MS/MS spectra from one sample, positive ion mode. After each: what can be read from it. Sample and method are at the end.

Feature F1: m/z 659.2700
404.1954 | 27 C24H26N3O3+
485.2172 | 45 C28H29N4O4+
499.2319 | 32
500.2394 | 40
511.2257 | 22
526.2131 | 25
527.2676 | 43
528.2690 | 20
537.2476 | 37
541.2436 | 20 C31H33N4O5+
555.2586 | 35
572.2610 | 100
573.2640 | 30
599.2480 | 50 C33H35N4O7+ (C2H4O2 lost)
Likely formula C35H38N4O9 ([M+H]+, ion C35H39N4O9+). tR 16.6 min.

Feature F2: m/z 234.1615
81.0694 | 12 C6H9+
83.0851 | 36 C6H11+
97.0643 | 13 C6H9O+
97.1008 | 37 C7H13+
100.0753 | 16 C5H10NO+
107.0852 | 14 C8H11+
111.0801 | 13 C7H11O+
114.0909 | 18 C6H12NO+
121.1006 | 16 C9H13+
125.0955 | 12 C8H13O+
163.1477 | 47
181.1586 | 14
198.1843 | 24 C12H24NO+ (HCl lost)
234.1618 | 100 C12H25ClNO+ (precursor)
Ion formula probably C12H25ClNO+. tR 16.7 min.

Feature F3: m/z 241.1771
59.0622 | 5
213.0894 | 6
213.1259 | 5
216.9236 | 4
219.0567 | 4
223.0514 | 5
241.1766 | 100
Ion formula C12H26NaO3+; adduct and structure open. This ion alone may not settle the call. tR 16.8 min.

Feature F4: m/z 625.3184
97.1006 | 7 C7H13+
125.0959 | 11 C8H13O+
160.0632 | 4
171.1011 | 4 C9H15O3+
189.1116 | 17 C9H17O4+
211.0936 | 84 C9H16NaO4+
227.1271 | 50 C12H19O4+
249.1113 | 8 C14H17O4+
415.2332 | 10
437.2137 | 100 C21H34NaO8+
455.5291 | 4
479.9679 | 4
534.8567 | 4
625.3199 | 19 C30H50NaO12+ (precursor)
Ion formula probably C30H50NaO12+. tR 16.9 min.

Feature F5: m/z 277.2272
74.0960 | 28 C4H12N+
100.0753 | 25 C5H10NO+
161.0960 | 3
173.9732 | 2
189.0737 | 2
193.1330 | 46 C11H17N2O+ (C6H12 lost)
198.1252 | 1
203.0888 | 2
206.7547 | 1
207.8367 | 1
217.1226 | 1
217.1571 | 2
235.1801 | 100 C14H23N2O+ (C3H6 lost)
277.2268 | 27 C17H29N2O+ (precursor)
[M+H]+ of C17H28N2O; best candidate, uncertain: 3-[2,6-di(propan-2-yl)phenyl]-1,1-diethylurea, CCN(CC)C(=O)Nc1c(C(C)C)cccc1C(C)C. Likely class: Benzene and substituted derivatives. tR 17.0 min.
Candidates for C17H28N2O [M+H]+, with the chance of each: 0.66 3-[2,6-di(propan-2-yl)phenyl]-1,1-diethylurea, CCN(CC)C(=O)Nc1c(C(C)C)cccc1C(C)C; 0.34 other

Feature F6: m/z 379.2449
59.9701 | 1
73.0674 | 1
83.1199 | 1
108.0450 | 1
195.0999 | 5
224.2140 | 1
235.1300 | 1
253.1407 | 12 C12H22NaO4+
275.1603 | 2
303.1937 | 6
321.2035 | 90 C17H30NaO4+ (C3H6O lost)
341.0738 | 1
361.2333 | 9 C20H34NaO4+ (H2O lost)
379.2452 | 100 C20H36NaO5+ (precursor)
Likely formula C20H36O5 ([M+Na]+, ion C20H36NaO5+). tR 17.0 min.

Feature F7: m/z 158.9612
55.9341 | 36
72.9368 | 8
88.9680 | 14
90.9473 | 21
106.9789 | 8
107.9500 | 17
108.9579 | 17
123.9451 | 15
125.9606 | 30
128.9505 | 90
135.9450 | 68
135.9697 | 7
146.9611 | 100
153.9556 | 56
Likely inorganic or metal-containing ion. tR 17.1 min.

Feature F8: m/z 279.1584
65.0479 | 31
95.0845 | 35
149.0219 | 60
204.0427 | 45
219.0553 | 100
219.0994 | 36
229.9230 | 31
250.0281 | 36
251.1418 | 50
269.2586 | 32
Ion formula probably C16H23O4+. tR 17.1 min.

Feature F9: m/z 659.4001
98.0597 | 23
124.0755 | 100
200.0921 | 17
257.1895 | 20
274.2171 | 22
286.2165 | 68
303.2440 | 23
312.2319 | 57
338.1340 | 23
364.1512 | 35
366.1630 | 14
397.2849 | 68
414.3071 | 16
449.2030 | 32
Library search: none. Formula: undetermined. Low-mass fragments fit 124.0755 C7H10NO+, 98.0597 C5H8NO+. tR 17.3 min.

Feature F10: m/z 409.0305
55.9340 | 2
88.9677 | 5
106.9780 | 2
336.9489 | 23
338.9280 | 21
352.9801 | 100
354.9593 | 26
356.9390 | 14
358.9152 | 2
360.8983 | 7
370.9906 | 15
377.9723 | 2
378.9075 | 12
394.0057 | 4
Likely inorganic or metal-containing ion. tR 17.4 min.

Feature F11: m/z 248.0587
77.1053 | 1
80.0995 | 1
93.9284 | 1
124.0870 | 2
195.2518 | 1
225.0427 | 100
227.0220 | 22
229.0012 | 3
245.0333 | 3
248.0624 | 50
Likely siloxane background ion. tR 17.4 min.

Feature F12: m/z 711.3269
100.0393 | 3
107.0486 | 8 C7H7O+
130.0500 | 5 C5H8NO3+
135.0802 | 100 C9H11O+
147.0802 | 6 C10H11O+
156.0655 | 8 C7H10NO3+
161.0965 | 8 C11H13O+
173.0958 | 37 C12H13O+
234.1120 | 92 C13H16NO3+
246.1122 | 5 C14H16NO3+
250.1071 | 6 C13H16NO4+
290.1385 | 20 C16H20NO4+
384.1796 | 12 C22H26NO5+
483.2111 | 7 C26H31N2O7+
Ion formula probably C41H47N2O9+. tR 17.6 min.

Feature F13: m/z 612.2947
56.9516 | 6
63.0894 | 6
72.0196 | 6
107.0488 | 16 C7H7O+
135.0801 | 100 C9H11O+
195.7712 | 8
203.0536 | 6 C8H11O6+
227.9920 | 6
331.9039 | 6
340.0513 | 6
383.7256 | 6
384.1790 | 12 C22H26NO5+
402.8083 | 6
440.4538 | 6
Ion formula probably C37H42NO7+. tR 17.8 min.
Candidates for C37H41NO7 [M+H]+, with the chance of each: 0.13 CCOC(=O)c1ccc(OCCN(CCc2ccccc2OCc2ccc(OCC)cc2)Cc2ccc(C(=O)OC)cc2)cc1; 0.87 other

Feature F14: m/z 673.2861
138.0915 | 22 C8H12NO+
418.2118 | 27 C25H28N3O3+
455.2447 | 35 C30H33NO3+•
456.2513 | 28 C30H34NO3+
485.2206 | 25 C33H29N2O2+
499.2342 | 50 C31H33NO5+•
500.2419 | 23 C31H34NO5+
525.2524 | 24
537.2501 | 46 C34H35NO5+•
541.2813 | 34 C34H39NO5+•
569.2756 | 66
586.2776 | 100 C35H40NO7+ (CHN3O2 lost)
595.2526 | 21 C34H35N4O6+ (C2H6O3 lost)
613.2635 | 34 C34H37N4O7+ (C2H4O2 lost)
Likely formula C36H40N4O9 ([M+H]+, ion C36H41N4O9+). tR 18.0 min.

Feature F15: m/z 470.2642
72.0804 | 13 C4H10N+
120.0804 | 100 C8H10N+
131.0479 | 2
133.0643 | 2
138.0337 | 2
140.0703 | 1
156.1372 | 3
184.1315 | 4
214.1220 | 18 C14H16NO+
242.1161 | 8 C15H16NO2+
259.1412 | 4
330.1206 | 1
389.8752 | 2
465.9552 | 1
Ion formula probably C26H36N3O5+. tR 18.1 min.

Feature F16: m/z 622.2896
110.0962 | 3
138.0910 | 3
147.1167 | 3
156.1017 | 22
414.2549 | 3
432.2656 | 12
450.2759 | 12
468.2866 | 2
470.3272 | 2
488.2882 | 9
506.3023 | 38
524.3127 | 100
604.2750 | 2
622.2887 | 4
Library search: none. Formula: undetermined. Losses from the precursor: H3PO4 to 524.3127. Low-mass fragments fit 156.1017 C8H14NO2+. tR 18.1 min.

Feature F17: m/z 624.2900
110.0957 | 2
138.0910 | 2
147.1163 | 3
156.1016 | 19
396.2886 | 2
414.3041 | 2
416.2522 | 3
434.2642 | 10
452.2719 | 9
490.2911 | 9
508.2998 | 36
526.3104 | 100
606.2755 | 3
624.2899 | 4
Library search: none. Ranked ion formulas (unconfirmed): C29H48NNaO10P+ (90% of fragment height). Low-mass fragments fit 156.1016 C8H14NO2+. tR 18.1 min.

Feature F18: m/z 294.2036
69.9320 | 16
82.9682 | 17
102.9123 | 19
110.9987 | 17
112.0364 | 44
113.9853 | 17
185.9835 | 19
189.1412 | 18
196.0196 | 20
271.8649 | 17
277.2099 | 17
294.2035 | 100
Ion formula C15H29NNaO3+; adduct and structure open. This scan alone may not settle the call. tR 18.2 min.

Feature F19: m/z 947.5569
330.1773 | 27 C16H25N3NaO3+
332.1915 | 26 C13H26N5O5+
380.1935 | 58 C20H27N3NaO3+
387.1989 | 44
398.2035 | 72 C20H29N3NaO4+
458.2724 | 86
511.2870 | 100
530.3289 | 39
590.3301 | 75
608.3389 | 45
616.3092 | 26
721.4185 | 32
744.4049 | 39
762.4088 | 27
Ion formula probably C48H76N8NaO10+. tR 18.3 min.

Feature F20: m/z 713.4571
82.0647 | 8 C5H8N+
160.0601 | 16 C6H10NO4+
160.1116 | 7 C11H14N+
161.0960 | 18 C11H13O+
170.0436 | 14 C7H8NO4+
178.1221 | 49 C11H16NO+
188.0550 | 21 C7H10NO5+
196.1327 | 7 C11H18NO2+
206.0654 | 100 C7H12NO6+
270.0969 | 6 C12H16NO6+
294.2786 | 7 C19H36NO+
358.3110 | 6
370.3107 | 7
426.3719 | 6 C29H48NO+
Ion formula probably C37H65N2O11+. tR 18.5 min.

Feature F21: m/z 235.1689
57.0696 | 2 C4H9+
105.0329 | 1 C7H5O+ benzoyl
133.1010 | 1
149.0227 | 2
175.1104 | 1
179.1063 | 19 C11H15O2+ (C4H8 lost)
189.0905 | 1
189.1262 | 1 C13H17O+ (C2H6O lost)
223.1115 | 1
235.1686 | 100 C15H23O2+ (precursor)
Likely 3,5-Ditert-butyl-4-hydroxybenzaldehyde, CC(C)(C)c1cc(C=O)cc(C(C)(C)C)c1O (C15H22O2, [M+H]+). tR 18.6 min.
Candidates for C15H22O2 [M+H]+, with the chance of each: 0.84 3,5-Ditert-butyl-4-hydroxybenzaldehyde, CC(C)(C)c1cc(C=O)cc(C(C)(C)C)c1O; 0.06 3,5-Di-tert-butylsalicylaldehyde, CC(C)(C)c1cc(C=O)c(O)c(C(C)(C)C)c1; 0.10 other

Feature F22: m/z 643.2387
469.1867 | 35
470.1941 | 17 C29H28NO5+
483.2015 | 40 C28H27N4O4+
484.2094 | 33 C30H30NO5+
510.1813 | 31
511.2344 | 55 C32H33NO5+•
512.2413 | 20 C32H34NO5+
521.2168 | 51
522.2242 | 20
539.2277 | 38 C31H31N4O5+
555.2228 | 22 C31H31N4O6+ (C3H4O3 lost)
556.2303 | 100 C33H34NO7+ (CHN3O2 lost)
565.2074 | 23 C32H29N4O6+ (C2H6O3 lost)
583.2181 | 31
Likely formula C34H34N4O9 ([M+H]+, ion C34H35N4O9+). tR 18.7 min.

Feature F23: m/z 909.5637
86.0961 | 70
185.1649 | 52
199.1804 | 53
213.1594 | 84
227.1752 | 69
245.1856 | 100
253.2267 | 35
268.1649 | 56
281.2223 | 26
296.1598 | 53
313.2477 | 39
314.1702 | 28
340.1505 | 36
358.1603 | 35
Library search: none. Formula: undetermined. Low-mass fragments fit 86.0961 C5H12N+. Possible markers: 86.0961 (leucine or isoleucine immonium). tR 18.7 min.

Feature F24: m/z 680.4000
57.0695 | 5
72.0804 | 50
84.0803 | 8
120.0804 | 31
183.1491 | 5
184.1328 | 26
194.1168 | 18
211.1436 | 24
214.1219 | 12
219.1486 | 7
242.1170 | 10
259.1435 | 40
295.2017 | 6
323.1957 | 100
Ion formula probably C36H58NO11+. This ion alone may not settle the call. tR 18.9 min.

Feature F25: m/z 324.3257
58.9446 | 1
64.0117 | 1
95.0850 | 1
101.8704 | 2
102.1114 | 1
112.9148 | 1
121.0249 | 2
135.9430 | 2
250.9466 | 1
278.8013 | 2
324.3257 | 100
Ion formula C21H42NO+; adduct and structure open. This scan alone may not settle the call. tR 19.0 min.

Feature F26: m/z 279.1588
51.9443 | 6
71.9283 | 5
92.9489 | 6
106.0017 | 5
113.8384 | 5
133.0983 | 6
145.1613 | 5
149.0229 | 100 C8H5O3+
178.9211 | 6
191.1076 | 7
207.1029 | 5
219.0562 | 17
221.0445 | 6
235.7601 | 6
Likely formula C16H22O4 ([M+H]+, ion C16H23O4+). Likely class: Benzene and substituted derivatives. tR 19.2 min.
Candidates for C16H22O4 [M+H]+, with the chance of each: 0.22 Dibutyl phthalate, CCCCOC(=O)c1ccccc1C(=O)OCCCC; 0.05 Diisobutyl phthalate, CC(C)COC(=O)c1ccccc1C(=O)OCC(C)C; 0.04 Octyl hydrogen phthalate, CCCCCCCCOC(=O)c1ccccc1C(=O)O; 0.69 other

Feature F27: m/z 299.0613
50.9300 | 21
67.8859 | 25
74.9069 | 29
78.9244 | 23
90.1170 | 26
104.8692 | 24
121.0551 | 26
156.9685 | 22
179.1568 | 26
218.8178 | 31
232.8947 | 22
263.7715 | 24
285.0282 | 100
Likely inorganic or metal-containing ion. tR 19.2 min.

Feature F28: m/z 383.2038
56.9805 | 2
62.9011 | 3
65.9229 | 2
104.9631 | 2
158.8547 | 3
175.0392 | 3 C10H7O3+
207.0631 | 3
212.0142 | 3
267.1192 | 19 C12H20NaO5+
281.1358 | 13 C13H22NaO5+
327.1413 | 39 C14H24NaO7+ (C4H8 lost)
365.2444 | 3
383.2034 | 100 C18H32NaO7+ (precursor)
Likely Tributyl citrate, CCCCOC(=O)CC(O)(CC(=O)OCCCC)C(=O)OCCCC (C18H32O7, [M+Na]+). Likely class: Carboxylic acids and derivatives. tR 19.2 min.
Candidates for C18H32O7 [M+Na]+, with the chance of each: 0.85 Tributyl citrate, CCCCOC(=O)CC(O)(CC(=O)OCCCC)C(=O)OCCCC; 0.06 tris(2-methylpropyl) 2-hydroxypropane-1,2,3-tricarboxylate, CC(C)COC(=O)CC(O)(CC(=O)OCC(C)C)C(=O)OCC(C)C; 0.09 other

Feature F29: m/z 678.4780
57.0696 | 11 C4H9+
71.0853 | 24 C5H11+
85.1005 | 20 C6H13+
87.0436 | 17 C4H7O2+
89.0594 | 100 C4H9O2+
107.0697 | 12 C4H11O3+
121.0644 | 38 C8H9O+
133.0858 | 54 C6H13O3+
147.0805 | 22 C10H11O+
149.0952 | 9 C10H13O+
165.0904 | 15 C10H13O2+
247.2051 | 83 C17H27O+
291.2310 | 52 C19H31O2+
449.4537 | 8
Tentatively CC(C)CCCCCCc1ccc(OCCOCCOCCOCCOCCOCCOCCOCCOCCOCCO)cc1 or a related isomer (C35H64O11, [M+NH4]+). Likely class: Phenol ethers. tR 19.4 min.
Candidates for C35H64O11 [M+NH4]+, with the chance of each: 0.29 CCCCCCCCCc1ccc(OCCOCCOCCOCCOCCOCCOCCOCCOCCOCCO)cc1; 0.14 CCCCCCC(C)(C)c1ccc(OCCOCCOCCOCCOCCOCCOCCOCCOCCOCCO)cc1; 0.06 CC(C)C(C)CC(C)(C)c1ccc(OCCOCCOCCOCCOCCOCCOCCOCCOCCOCCO)cc1; 0.03 CC(C)CCCCCCc1ccc(OCCOCCOCCOCCOCCOCCOCCOCCOCCOCCO)cc1; 0.48 other

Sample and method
Source given for the study: environmental samples
Acquired on: Q Exactive
Study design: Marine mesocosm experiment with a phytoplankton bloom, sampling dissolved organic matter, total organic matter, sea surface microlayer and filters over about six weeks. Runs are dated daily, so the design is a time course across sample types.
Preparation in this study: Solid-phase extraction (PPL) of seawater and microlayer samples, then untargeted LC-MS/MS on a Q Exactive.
Extract: solid-phase extraction (PPL)
Setting: seaspray mesocosm
Material: sea surface microlayer
Study: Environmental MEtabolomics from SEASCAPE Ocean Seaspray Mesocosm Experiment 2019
